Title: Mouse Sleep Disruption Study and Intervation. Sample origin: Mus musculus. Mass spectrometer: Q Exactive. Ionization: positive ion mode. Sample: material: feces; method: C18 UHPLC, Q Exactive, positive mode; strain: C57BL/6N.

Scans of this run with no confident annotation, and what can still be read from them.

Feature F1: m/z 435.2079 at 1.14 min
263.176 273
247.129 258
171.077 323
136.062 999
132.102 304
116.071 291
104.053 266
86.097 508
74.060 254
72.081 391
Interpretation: Likely formula C17H30N4O9 ([M+H]+, ion C17H31N4O9+). Class: Polypeptides. This scan alone may not settle the call. (p = 0.88).
Peak assignments: 72.081 C4H10N+; 74.060 C3H8NO+; 86.097 C5H12N+; 116.071 C5H10NO2+; 132.102 C6H14NO2+; 171.077 C7H11N2O3+; 247.129 C10H19N2O5+ (C7H12N2O4 lost); 263.176 C15H23N2O2+ (C2H8N2O7 lost)

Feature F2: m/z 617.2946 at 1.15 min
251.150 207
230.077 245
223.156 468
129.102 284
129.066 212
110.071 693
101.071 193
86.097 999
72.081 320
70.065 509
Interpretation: Small ions: 129.066 C5H9N2O2+, 110.071 C5H8N3+, 101.071 C4H9N2O+, 86.097 C5H12N+, 72.081 C4H10N+, 70.065 C4H8N+. Commonly read as 110.071 (histidine immonium), 86.097 (leucine or isoleucine immonium), 70.065 (proline immonium), though other structures fit. No confident formula. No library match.

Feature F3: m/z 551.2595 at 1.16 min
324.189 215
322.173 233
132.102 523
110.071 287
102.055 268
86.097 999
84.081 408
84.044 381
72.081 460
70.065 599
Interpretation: Ion formula probably C28H35N6O6+. Another ion of the same compound would help confirm this. (p = 0.70).
Peak assignments: 70.065 C4H8N+; 72.081 C4H10N+; 84.044 C4H6NO+; 84.081 C5H10N+; 86.097 C5H12N+; 102.055 C4H8NO2+; 110.071 C5H8N3+; 132.102 C6H14NO2+; 322.173 C11H24N5O6+; 324.189 C11H26N5O6+

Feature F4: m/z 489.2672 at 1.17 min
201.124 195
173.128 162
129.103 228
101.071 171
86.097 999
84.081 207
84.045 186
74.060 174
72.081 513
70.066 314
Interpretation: Likely formula C20H36N6O8 ([M+H]+, ion C20H37N6O8+). This scan alone may not settle the call. (p = 0.72).
Peak assignments: 70.066 C4H8N+; 72.081 C4H10N+; 74.060 C3H8NO+; 84.045 C4H6NO+; 84.081 C5H10N+; 86.097 C5H12N+; 101.071 C4H9N2O+; 173.128 C8H17N2O2+; 201.124 C9H17N2O3+

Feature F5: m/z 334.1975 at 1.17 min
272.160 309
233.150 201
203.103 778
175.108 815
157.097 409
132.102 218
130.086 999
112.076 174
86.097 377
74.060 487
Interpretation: [M+H]+ of C14H27N3O6; a weak lead is Thr-Thr-Leu, CC(C)CC(NC(=O)C(NC(=O)C(N)C(C)O)C(C)O)C(=O)O or something close to it. Class: Polypeptides. (p = 0.51).
Peak assignments: 74.060 C3H8NO+; 86.097 C5H12N+; 112.076 C6H10NO+; 130.086 C6H12NO2+; 132.102 C6H14NO2+; 157.097 C7H13N2O2+ (C7H15NO4 lost); 175.108 C7H15N2O3+ (C7H13NO3 lost); 203.103 C8H15N2O4+ (C6H13NO2 lost); 233.150 C10H21N2O4+ (C4H7NO2 lost); 272.160 C12H22N3O4+ (C2H6O2 lost)
Candidates for C14H27N3O6 [M+H]+, with the chance of each: Thr-Thr-Leu, CC(C)CC(NC(=O)C(NC(=O)C(N)C(C)O)C(C)O)C(=O)O, p=0.15; Thr-Thr-Ile, CCC(C)C(NC(=O)C(NC(=O)C(N)C(C)O)C(C)O)C(=O)O, p=0.11; not listed, p=0.74

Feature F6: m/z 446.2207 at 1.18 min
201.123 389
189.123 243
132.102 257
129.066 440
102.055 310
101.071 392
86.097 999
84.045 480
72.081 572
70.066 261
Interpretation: Small ions: 129.066 C5H9N2O2+, 102.055 C4H8NO2+, 101.071 C4H9N2O+, 86.097 C5H12N+, 84.045 C4H6NO+, 72.081 C4H10N+, 70.066 C4H8N+. Commonly read as 86.097 (leucine or isoleucine immonium), 84.045 (glutamate or glutamine fragment), 70.066 (proline immonium), though other structures fit. No confident formula. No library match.

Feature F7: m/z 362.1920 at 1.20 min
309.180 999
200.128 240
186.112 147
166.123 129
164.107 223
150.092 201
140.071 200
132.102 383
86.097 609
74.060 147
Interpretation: Likely formula C15H27N3O7 ([M+H]+, ion C15H28N3O7+). (p = 0.96).
Peak assignments: 74.060 C3H8NO+; 86.097 C5H12N+; 132.102 C6H14NO2+; 140.071 C7H10NO2+; 150.092 C9H12NO+; 164.107 C10H14NO+ (C5H14N2O6 lost); 166.123 C10H16NO+ (C5H12N2O6 lost); 186.112 C9H16NO3+ (C6H12N2O4 lost); 200.128 C10H18NO3+ (C5H10N2O4 lost)

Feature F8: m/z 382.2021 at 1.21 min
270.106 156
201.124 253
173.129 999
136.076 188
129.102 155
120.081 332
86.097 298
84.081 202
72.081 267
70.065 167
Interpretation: Small ions: 86.097 C5H12N+, 84.081 C5H10N+, 72.081 C4H10N+, 70.065 C4H8N+. Commonly read as 86.097 (leucine or isoleucine immonium), 84.081 (lysine or pipecolate immonium), 70.065 (proline immonium), though other structures fit. No confident formula. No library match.
